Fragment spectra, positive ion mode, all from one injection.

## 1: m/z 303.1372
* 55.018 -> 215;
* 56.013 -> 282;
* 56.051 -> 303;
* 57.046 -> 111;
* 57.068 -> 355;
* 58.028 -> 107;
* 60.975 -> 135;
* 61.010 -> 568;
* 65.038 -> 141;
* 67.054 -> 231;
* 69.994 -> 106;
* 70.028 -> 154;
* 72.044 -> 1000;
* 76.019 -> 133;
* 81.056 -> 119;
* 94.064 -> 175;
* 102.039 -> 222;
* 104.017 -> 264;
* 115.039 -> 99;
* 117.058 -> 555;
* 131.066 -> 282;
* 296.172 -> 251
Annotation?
Small ions: 115.039 C5H7O3+, 72.044 C3H6NO+, 70.028 C3H4NO+, 58.028 C2H4NO+, 57.046 C2H5N2+, 56.013 C2H2NO+, 55.018 C3H3O+. It comes off at 62 s.

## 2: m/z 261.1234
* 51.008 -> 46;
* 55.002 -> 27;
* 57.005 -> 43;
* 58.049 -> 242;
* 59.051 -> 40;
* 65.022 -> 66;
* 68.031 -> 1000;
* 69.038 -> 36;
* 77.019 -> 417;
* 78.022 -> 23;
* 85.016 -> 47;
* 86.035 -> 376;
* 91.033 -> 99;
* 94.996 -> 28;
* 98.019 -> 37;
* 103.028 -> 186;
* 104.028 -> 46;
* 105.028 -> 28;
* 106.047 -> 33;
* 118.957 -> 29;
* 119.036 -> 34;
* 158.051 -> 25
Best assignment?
Ion formula probably C14H17N2O3+. A better scan would help confirm this. Much of the strong signal is not assigned to this ion. It comes off at 63 s.

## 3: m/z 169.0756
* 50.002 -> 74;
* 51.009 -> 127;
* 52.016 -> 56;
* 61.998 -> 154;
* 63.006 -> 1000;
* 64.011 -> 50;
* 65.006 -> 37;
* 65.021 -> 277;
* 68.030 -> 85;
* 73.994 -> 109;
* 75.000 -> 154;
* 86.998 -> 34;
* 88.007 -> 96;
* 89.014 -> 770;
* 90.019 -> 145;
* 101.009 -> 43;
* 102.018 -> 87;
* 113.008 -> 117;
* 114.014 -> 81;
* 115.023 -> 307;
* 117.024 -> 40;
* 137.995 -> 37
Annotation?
Ion formula C11H9N2+; adduct and structure open. A better scan would help confirm this. Much of the strong signal is not assigned to this ion. It comes off at 63 s.

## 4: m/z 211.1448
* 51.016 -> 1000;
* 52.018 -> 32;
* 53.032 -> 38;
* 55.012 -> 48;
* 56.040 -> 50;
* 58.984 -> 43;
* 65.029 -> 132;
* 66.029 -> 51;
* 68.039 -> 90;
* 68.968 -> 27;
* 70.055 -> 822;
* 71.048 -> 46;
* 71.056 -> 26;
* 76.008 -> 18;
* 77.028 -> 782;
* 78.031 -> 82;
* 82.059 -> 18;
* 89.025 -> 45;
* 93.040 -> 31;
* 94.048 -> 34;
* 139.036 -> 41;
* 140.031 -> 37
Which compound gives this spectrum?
Ion formula probably C11H19N2O2+. A better scan would help confirm this. Much of the strong signal is not assigned to this ion. It comes off at 68 s.

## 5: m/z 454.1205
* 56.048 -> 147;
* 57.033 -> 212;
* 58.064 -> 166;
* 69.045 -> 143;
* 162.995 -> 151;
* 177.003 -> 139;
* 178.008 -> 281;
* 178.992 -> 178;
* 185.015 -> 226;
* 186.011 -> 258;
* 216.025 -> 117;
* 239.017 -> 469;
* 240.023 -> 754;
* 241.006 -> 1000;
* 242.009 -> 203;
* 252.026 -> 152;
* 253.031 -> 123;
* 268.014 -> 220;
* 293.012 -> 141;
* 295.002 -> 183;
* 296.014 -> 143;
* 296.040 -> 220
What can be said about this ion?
Formula candidates: C15H25N3O11P+, score 0.11. Small ions: 69.045 C3H5N2+, 58.064 C3H8N+, 57.033 C3H5O+, 56.048 C3H6N+. It comes off at 69 s.

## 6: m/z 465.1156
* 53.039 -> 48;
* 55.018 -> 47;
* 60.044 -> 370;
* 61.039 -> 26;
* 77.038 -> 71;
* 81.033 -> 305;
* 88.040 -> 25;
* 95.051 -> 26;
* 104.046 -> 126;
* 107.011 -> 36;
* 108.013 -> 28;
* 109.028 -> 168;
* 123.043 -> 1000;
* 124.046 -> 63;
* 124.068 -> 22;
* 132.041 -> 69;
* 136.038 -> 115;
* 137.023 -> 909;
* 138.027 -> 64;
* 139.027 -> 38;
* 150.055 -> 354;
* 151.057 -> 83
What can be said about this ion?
Tentatively 2,3-dihydroxy-N-benzoylserine dimer, O=C(NC(COC(=O)C(CO)NC(=O)c1cccc(O)c1O)C(=O)O)c1cccc(O)c1O (C20H20N2O11, [M+H]+). Estimated probability 0.53. It comes off at 71 s.
Fragment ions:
  150.055 C8H8NO2+
  137.023 C7H5O3+
  136.038 C7H6NO2+
  123.043 C7H7O2+
  109.028 C6H5O2+
  81.033 C5H5O+
  77.038 C6H5+
  60.044 C2H6NO+
  55.018 C3H3O+
  53.039 C4H5+
Possible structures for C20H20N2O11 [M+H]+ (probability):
  2,3-dihydroxy-N-benzoylserine dimer, O=C(NC(COC(=O)C(CO)NC(=O)c1cccc(O)c1O)C(=O)O)c1cccc(O)c1O (53%)
  O=C(NC(CO)C(=O)N(C(=O)c1cccc(O)c1O)C(CO)C(=O)O)c1cccc(O)c1O (4%)
  NC(CO)C(=O)OCC(C(=O)O)N(C(=O)c1cccc(O)c1O)C(=O)c1cccc(O)c1O (4%)
  not listed (39%)

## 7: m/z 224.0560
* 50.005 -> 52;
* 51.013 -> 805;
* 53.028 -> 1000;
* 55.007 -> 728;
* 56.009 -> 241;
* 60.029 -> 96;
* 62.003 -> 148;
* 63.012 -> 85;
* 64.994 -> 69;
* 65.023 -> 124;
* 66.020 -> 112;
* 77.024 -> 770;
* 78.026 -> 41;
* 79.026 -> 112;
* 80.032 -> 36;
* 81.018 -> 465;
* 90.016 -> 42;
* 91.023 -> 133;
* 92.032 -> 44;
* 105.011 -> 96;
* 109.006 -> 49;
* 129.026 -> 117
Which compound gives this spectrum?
Ion formula C10H10NO5+; adduct and structure open. A better scan would help confirm this. It comes off at 71 s.

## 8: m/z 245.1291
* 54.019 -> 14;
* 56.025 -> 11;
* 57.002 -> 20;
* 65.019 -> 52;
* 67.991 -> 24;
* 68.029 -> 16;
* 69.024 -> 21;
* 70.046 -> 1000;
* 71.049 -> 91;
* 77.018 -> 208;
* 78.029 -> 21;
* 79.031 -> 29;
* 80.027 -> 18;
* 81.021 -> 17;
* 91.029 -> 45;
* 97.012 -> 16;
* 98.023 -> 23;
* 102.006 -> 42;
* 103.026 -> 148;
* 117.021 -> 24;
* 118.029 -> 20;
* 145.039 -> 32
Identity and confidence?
Ion formula probably C14H17N2O2+. A better scan would help confirm this. Much of the strong signal is not assigned to this ion. It comes off at 72 s.

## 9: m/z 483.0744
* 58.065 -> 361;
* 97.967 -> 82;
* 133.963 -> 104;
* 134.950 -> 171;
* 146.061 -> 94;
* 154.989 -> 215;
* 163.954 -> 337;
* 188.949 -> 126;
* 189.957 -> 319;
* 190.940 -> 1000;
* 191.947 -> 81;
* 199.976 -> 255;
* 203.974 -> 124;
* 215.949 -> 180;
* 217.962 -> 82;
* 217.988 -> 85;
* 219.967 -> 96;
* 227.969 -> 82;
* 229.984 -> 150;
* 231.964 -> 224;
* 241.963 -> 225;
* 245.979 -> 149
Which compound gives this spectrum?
Likely inorganic or metal-containing ion. A better scan would help confirm this. Estimated probability 0.78. It comes off at 75 s.

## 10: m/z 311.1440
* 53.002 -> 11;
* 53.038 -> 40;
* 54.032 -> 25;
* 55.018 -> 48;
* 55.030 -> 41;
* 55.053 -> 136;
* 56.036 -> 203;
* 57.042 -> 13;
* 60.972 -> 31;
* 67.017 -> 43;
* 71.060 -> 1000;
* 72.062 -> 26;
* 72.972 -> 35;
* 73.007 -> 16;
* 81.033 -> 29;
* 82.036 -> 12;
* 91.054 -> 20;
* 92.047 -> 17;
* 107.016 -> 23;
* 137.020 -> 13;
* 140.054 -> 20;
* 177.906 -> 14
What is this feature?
Formula candidates: C11H23N2O8+, score 0.25. Small ions: 71.060 C3H7N2+, 55.053 C4H7+. It comes off at 78 s.

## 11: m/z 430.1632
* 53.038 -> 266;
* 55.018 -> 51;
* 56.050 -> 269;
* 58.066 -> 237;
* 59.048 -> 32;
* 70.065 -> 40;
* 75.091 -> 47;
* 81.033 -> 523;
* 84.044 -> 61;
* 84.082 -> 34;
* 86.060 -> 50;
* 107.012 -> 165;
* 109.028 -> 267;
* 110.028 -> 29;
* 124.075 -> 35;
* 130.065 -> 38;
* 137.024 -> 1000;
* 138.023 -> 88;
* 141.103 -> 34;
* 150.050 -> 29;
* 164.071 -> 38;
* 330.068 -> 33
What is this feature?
Formula candidates: C18H28N3O7S+, score 0.13. Small ions: 86.060 C4H8NO+, 58.066 C3H8N+, 56.050 C3H6N+, 55.018 C3H3O+, 53.038 C4H5+. It comes off at 79 s.

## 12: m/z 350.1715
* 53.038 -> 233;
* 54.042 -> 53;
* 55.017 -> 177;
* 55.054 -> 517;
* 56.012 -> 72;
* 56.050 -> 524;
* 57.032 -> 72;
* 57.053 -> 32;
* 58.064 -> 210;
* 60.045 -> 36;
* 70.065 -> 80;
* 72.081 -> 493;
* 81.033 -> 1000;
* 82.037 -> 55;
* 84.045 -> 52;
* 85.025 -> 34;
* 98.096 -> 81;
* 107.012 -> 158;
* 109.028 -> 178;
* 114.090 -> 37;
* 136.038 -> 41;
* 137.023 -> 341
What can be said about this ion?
Formula candidates: C22H24NO3+, score 0.13. Small ions: 98.096 C6H12N+, 84.045 C4H6NO+, 72.081 C4H10N+, 70.065 C4H8N+, 58.064 C3H8N+, 57.032 C3H5O+, 56.050 C3H6N+, 56.012 C2H2NO+, 55.054 C4H7+, 55.017 C3H3O+. It comes off at 85 s.

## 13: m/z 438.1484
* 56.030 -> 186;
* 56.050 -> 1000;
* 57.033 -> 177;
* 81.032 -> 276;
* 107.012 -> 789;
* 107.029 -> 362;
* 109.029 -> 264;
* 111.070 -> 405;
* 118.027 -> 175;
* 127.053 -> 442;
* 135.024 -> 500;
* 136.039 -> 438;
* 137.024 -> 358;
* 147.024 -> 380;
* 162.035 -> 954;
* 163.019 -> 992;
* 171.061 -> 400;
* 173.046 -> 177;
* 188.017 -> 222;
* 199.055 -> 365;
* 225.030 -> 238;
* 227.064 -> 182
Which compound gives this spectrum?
Small ions: 57.033 C3H5O+, 56.050 C3H6N+. It comes off at 88 s.

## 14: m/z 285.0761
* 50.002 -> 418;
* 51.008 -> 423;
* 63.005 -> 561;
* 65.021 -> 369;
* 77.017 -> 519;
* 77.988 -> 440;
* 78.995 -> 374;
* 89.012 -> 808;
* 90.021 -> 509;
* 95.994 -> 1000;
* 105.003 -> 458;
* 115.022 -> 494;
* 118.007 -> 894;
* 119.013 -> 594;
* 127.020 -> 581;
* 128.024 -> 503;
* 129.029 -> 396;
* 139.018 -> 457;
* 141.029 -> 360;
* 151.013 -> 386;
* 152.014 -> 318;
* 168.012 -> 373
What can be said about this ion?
Ion formula C16H13O5+; adduct and structure open. A better scan would help confirm this. Much of the strong signal is not assigned to this ion. It comes off at 90 s.

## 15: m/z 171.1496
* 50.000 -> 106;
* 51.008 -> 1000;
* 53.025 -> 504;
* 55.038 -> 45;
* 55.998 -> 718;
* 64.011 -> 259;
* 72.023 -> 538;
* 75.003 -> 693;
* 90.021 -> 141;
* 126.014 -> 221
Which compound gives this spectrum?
Ion formula probably C9H19N2O+. A better scan would help confirm this. Much of the strong signal is not assigned to this ion. It comes off at 91 s.

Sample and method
Sample origin: Antarctic bacteria
Mass spectrometer: Agilent QTOF
Study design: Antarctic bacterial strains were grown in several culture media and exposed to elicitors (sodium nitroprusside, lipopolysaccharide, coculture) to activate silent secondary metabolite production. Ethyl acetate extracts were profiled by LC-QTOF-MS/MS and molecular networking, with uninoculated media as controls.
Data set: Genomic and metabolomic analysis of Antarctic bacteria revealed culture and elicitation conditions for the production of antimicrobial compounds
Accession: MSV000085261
